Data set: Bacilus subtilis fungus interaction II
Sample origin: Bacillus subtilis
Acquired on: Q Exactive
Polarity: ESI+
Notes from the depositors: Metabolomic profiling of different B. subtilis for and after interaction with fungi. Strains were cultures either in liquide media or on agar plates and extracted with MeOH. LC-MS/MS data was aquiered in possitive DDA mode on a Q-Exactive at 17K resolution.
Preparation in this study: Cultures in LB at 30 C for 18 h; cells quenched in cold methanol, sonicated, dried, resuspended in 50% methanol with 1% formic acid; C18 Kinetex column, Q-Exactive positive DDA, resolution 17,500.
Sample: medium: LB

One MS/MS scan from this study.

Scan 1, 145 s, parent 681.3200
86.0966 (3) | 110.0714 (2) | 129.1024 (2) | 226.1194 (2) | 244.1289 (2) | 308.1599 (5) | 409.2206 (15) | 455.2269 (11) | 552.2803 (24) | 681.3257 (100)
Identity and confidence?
Tentative composition C32H46N6NaO9+. This scan alone may not settle the call. (p = 0.68).
Annotated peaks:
  86.0966 = C5H12N+
  110.0714 = C5H8N3+
  129.1024 = C6H13N2O+
  244.1289 = C10H18N3O4+
  552.2803 = C27H39N5NaO6+
  681.3257 = precursor
